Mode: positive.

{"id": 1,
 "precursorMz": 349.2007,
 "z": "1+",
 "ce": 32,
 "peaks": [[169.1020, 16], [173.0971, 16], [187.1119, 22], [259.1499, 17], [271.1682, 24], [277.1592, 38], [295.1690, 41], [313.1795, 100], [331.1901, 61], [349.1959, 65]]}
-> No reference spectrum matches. Formula: undetermined. Neutral losses: H2O to 331.1901, 2 H2O to 313.1795, 3 H2O to 295.1690. RT = 9.6 min

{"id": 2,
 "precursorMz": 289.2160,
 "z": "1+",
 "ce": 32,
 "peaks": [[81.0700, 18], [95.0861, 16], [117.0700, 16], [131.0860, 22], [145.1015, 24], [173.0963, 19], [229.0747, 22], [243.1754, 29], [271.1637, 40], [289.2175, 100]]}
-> Fragment formulas: 243.1754 C17H23O+, 173.0963 C12H13O+, 145.1015 C11H13+, 131.0860 C10H11+. Ion formula C19H29O2+; adduct and structure open. RT = 9.6 min

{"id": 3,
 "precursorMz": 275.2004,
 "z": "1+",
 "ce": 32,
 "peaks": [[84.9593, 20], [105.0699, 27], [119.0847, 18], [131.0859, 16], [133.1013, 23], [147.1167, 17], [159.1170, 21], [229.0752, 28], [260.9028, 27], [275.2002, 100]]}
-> Fragments: 159.1170 C12H15+, 147.1167 C11H15+, 133.1013 C10H13+, 131.0859 C10H11+, 119.0847 C9H11+, 105.0699 C8H9+. Ion formula C18H27O2+; adduct and structure open. RT = 9.6 min

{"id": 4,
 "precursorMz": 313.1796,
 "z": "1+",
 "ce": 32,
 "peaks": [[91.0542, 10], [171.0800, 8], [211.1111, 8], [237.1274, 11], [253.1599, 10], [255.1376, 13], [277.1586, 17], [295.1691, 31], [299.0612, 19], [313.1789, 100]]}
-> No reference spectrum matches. Formula: undetermined. Neutral losses: H2O to 295.1691, 2 H2O to 277.1586. Low-mass fragments fit 91.0542 C7H7+. Often a marker: 91.0542 (benzyl or tropylium); isomers are possible. RT = 9.6 min

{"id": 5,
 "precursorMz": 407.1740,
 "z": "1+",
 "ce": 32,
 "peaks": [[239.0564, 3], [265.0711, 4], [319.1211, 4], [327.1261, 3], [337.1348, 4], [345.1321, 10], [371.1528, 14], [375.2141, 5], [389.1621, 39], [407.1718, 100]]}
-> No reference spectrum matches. Tentative formulas, best first: C20H28N2O5P+, score 0.18. Neutral losses: 2 H2O to 371.1528. The spectrum may be mixed. RT = 9.6 min

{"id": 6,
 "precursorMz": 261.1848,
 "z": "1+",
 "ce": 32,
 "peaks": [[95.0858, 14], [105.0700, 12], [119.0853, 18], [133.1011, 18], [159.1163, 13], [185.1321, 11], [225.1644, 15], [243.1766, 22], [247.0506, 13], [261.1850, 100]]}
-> Main product ions: 225.1644 C17H21+, 133.1011 C10H13+, 119.0853 C9H11+. Ion formula C17H25O2+; adduct and structure open. RT = 9.6 min

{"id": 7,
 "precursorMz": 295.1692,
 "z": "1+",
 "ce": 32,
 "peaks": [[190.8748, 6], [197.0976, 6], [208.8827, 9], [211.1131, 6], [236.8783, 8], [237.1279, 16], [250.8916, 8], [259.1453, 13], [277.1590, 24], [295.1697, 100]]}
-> Fragments: 277.1590 C20H21O+, 237.1279 C17H17O+. Best ion formula, uncertain: C20H23O2+. RT = 9.7 min

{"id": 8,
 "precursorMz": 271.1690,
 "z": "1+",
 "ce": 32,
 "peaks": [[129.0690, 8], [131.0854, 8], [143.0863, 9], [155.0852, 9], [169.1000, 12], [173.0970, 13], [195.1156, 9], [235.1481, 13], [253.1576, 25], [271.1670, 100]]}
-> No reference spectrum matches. Formula: undetermined. Neutral losses: H2O to 253.1576, 2 H2O to 235.1481. Low-mass fragments fit 155.0852 C12H11+, 131.0854 C10H11+. RT = 9.7 min

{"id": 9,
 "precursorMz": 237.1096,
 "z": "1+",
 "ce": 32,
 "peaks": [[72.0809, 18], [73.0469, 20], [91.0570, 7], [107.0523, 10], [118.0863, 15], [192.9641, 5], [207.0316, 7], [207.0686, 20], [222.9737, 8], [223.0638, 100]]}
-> Reads as siloxane background ion. The spectrum may be mixed. RT = 9.7 min

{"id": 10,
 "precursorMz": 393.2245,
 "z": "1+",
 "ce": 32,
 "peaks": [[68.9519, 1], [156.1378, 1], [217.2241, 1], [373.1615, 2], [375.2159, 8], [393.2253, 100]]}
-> Best ion formula, uncertain: C20H34NaO6+. RT = 9.7 min.
Candidates for C20H34O6 [M+Na]+, with the chance of each: grayanotoxin III, CC1(O)CC23CC(O)C4(O)C(CC(O)C4(C)C)C(C)(O)C2CCC1C3O (0.29); Kalmanol, CC1(O)CC2(O)CC(O)C3(O)C(CC(O)C3(C)C)C(C)(O)C3CCC1C32 (0.09); something else (0.62)

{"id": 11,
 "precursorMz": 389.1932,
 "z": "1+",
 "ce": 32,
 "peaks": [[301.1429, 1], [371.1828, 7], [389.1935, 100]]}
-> C20H30NaO6+; most likely C20H30O6 as [M+Na]+. No structure assigned. RT = 9.7 min

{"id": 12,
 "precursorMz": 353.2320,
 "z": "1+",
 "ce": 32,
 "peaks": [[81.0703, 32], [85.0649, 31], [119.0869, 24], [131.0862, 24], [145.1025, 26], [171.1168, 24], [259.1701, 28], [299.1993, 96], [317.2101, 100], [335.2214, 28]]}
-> Fragments: 335.2214 C20H31O4+, 85.0649 C5H9O+, 81.0703 C6H9+. Ion formula C20H33O5+; adduct and structure open. RT = 9.7 min.
Candidates, with the chance of each: PGI2, CCCCCC(O)C=CC1C(O)CC2OC(=CCCCC(=O)O)CC21 as [M+H]+ (0.07); PGF3alpha (LMFA03010138), CCC=CCC(O)C=CC1C(O)CC(O)C1CC=CCCCC(=O)O as [M+H]+ (0.04); 20-hydroxy-PGF2alpha (LMFA03010029), O=C(O)CCCC=CCC1C(O)CC(O)C1C=CC(O)CCCCCO as [M+H-H2O]+ (0.04); something else (0.85)

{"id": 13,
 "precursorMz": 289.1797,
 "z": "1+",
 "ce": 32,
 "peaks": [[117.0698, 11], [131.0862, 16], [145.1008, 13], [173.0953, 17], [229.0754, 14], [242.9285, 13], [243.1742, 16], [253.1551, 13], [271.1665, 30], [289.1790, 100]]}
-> Main product ions: 243.1742 C17H23O+, 173.0953 C12H13O+, 131.0862 C10H11+. Best ion formula, uncertain: C18H25O3+. RT = 9.7 min

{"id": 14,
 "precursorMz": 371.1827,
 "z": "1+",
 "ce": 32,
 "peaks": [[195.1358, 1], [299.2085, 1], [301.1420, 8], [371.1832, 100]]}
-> Peaks explained: 301.1420 C16H22NaO4+, 195.1358 C10H20NaO2+. Best ion formula, uncertain: C20H28NaO5+. RT = 9.7 min

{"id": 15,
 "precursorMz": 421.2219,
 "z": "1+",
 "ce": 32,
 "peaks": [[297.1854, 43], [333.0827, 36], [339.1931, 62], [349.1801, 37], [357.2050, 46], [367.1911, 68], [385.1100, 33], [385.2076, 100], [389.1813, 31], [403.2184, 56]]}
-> Ion formula C23H33O7+; adduct and structure open. This scan alone may not settle the call. RT = 9.7 min

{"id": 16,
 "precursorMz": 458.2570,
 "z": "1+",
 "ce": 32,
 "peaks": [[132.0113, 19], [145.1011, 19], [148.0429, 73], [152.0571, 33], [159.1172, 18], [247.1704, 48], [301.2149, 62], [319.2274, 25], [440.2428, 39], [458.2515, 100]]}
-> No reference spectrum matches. Formula: undetermined. Low-mass fragments fit 159.1172 C12H15+, 145.1011 C11H13+. RT = 9.7 min

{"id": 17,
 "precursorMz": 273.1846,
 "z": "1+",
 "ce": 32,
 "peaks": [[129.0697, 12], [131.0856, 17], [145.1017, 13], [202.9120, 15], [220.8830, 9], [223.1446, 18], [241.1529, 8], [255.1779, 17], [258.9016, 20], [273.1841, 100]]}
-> Ion formula C18H25O2+; adduct and structure open. This scan alone may not settle the call. The spectrum may be mixed. RT = 9.7 min

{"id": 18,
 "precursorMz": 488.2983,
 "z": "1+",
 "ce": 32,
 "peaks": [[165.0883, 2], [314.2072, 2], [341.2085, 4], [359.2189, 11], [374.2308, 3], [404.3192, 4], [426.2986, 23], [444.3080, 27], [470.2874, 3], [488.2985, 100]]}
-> Fragment formulas: 444.3080 C25H43NNaO4+, 426.2986 C25H41NNaO3+, 359.2189 C20H32NaO4+. C26H43NNaO6+; most likely C26H43NO6 as [M+Na]+. No structure assigned. RT = 9.7 min

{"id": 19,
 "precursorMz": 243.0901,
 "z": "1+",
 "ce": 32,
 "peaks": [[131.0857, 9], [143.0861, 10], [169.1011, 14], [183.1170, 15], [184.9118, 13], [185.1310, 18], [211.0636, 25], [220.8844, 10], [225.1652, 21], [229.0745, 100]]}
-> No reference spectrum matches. Formula: undetermined. Low-mass fragments fit 169.1011 C13H13+, 131.0857 C10H11+. The spectrum may be mixed. RT = 9.7 min

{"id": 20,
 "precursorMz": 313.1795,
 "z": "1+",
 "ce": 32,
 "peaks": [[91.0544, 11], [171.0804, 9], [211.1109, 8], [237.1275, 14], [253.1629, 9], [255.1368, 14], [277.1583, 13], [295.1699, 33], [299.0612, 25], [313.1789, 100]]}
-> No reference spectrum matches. Formula: undetermined. Neutral losses: H2O to 295.1699, 2 H2O to 277.1583. Low-mass fragments fit 91.0544 C7H7+. Often a marker: 91.0544 (benzyl or tropylium); isomers are possible. RT = 9.7 min

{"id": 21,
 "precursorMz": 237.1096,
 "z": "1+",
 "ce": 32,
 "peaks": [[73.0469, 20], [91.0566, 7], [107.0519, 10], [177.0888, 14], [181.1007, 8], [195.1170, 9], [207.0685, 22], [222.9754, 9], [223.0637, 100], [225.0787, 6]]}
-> Reads as siloxane background ion. The spectrum may be mixed. RT = 9.7 min

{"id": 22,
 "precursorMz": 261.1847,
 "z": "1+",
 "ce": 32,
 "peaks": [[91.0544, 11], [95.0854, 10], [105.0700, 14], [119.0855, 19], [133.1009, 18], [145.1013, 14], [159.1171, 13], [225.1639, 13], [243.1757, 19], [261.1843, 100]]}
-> Fragments: 225.1639 C17H21+, 159.1171 C12H15+, 145.1013 C11H13+, 133.1009 C10H13+, 119.0855 C9H11+, 105.0700 C8H9+. Tentatively the lipid FA 17:4;O (C17H26O3, [M+H-H2O]+). RT = 9.7 min

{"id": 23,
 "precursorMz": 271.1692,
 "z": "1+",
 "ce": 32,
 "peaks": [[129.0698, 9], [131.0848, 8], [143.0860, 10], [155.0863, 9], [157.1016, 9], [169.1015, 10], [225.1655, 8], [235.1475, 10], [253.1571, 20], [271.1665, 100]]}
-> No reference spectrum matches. Formula: undetermined. Neutral losses: 2 H2O to 235.1475. Low-mass fragments fit 169.1015 C13H13+, 157.1016 C12H13+, 143.0860 C11H11+, 129.0698 C10H9+. RT = 9.7 min

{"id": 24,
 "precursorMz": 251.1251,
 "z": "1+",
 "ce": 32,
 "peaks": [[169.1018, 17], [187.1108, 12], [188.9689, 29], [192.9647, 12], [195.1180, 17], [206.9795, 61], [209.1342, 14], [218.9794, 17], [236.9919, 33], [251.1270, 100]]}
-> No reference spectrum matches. Formula: undetermined. RT = 9.7 min

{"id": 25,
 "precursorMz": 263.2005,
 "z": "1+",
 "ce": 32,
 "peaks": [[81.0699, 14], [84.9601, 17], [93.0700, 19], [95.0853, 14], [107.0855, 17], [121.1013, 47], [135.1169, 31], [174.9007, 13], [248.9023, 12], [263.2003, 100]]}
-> Fragments: 135.1169 C10H15+, 121.1013 C9H13+, 107.0855 C8H11+, 93.0700 C7H9+. Tentatively the lipid FA 17:3;O (C17H28O3, [M+H-H2O]+). RT = 9.7 min

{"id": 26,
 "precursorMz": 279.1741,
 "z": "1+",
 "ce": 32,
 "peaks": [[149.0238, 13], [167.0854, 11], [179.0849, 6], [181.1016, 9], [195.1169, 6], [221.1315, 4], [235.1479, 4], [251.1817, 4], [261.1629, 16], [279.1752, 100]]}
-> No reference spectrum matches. Formula: undetermined. Neutral losses: H2O to 261.1629. RT = 9.7 min

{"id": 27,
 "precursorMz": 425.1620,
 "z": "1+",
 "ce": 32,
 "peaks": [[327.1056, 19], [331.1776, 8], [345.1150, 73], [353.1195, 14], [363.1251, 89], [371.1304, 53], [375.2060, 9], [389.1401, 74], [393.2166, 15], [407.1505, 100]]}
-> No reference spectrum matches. Tentative formulas, best first: C20H26N4NaO3S+, score 0.11. Neutral losses: 2 H2O to 389.1401, 3 H2O to 371.1304. RT = 9.7 min

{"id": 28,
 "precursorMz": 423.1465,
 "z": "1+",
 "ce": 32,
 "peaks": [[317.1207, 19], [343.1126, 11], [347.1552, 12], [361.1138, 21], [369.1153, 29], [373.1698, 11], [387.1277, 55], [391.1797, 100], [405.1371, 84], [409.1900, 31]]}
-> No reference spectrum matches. Formula: undetermined. Neutral losses: H2O to 405.1371, 3 H2O to 369.1153. RT = 9.7 min

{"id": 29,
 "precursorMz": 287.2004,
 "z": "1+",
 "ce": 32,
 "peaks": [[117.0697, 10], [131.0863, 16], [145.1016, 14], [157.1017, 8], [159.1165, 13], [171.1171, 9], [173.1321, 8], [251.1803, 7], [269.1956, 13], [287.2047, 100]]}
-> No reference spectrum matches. Formula: undetermined. Neutral losses: 2 H2O to 251.1803. Low-mass fragments fit 173.1321 C13H17+, 171.1171 C13H15+, 159.1165 C12H15+, 145.1016 C11H13+, 117.0697 C9H9+. RT = 9.8 min

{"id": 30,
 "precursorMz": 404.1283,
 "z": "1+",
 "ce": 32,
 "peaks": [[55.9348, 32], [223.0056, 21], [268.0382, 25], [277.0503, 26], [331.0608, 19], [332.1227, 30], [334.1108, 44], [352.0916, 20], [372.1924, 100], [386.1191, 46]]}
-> Reads as iron adduct ion (FeC17H31NO4Cl+). This scan alone may not settle the call. RT = 9.8 min

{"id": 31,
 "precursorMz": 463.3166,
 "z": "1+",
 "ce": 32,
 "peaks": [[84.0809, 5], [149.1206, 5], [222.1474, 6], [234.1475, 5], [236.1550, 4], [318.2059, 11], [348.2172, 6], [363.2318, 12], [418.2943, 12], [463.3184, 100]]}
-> Fragment formulas: 418.2943 C25H40NO4+, 363.2318 C25H31O2+, 318.2059 C19H28NO3+. Best ion formula, uncertain: C26H43N2O5+. RT = 9.8 min

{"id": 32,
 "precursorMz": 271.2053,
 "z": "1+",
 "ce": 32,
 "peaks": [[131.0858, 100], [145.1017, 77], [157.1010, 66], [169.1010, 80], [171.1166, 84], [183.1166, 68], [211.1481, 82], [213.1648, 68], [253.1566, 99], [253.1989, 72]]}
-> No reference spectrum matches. Formula: undetermined. Low-mass fragments fit 171.1166 C13H15+, 169.1010 C13H13+, 157.1010 C12H13+, 145.1017 C11H13+, 131.0858 C10H11+. RT = 9.8 min

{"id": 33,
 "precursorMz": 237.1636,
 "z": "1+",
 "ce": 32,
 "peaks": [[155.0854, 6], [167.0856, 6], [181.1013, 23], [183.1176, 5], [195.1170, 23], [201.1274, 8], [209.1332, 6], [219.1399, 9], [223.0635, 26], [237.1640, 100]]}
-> Ion formula C18H21+; adduct and structure open. Possibly formed in the source. The spectrum may be mixed. RT = 9.8 min

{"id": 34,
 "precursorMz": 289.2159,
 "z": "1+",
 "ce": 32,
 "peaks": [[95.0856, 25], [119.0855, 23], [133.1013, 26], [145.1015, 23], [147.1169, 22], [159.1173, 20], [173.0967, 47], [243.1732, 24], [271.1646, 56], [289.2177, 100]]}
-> Main product ions: 173.0967 C12H13O+, 145.1015 C11H13+, 133.1013 C10H13+, 95.0856 C7H11+. Ion formula C19H29O2+; adduct and structure open. RT = 9.8 min

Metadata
Instrument: Thermo Q Exactive HF-X Orbitrap
Study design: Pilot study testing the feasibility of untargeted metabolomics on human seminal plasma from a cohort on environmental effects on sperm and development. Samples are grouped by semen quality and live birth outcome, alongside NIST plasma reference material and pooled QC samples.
Run type: pooled QC
This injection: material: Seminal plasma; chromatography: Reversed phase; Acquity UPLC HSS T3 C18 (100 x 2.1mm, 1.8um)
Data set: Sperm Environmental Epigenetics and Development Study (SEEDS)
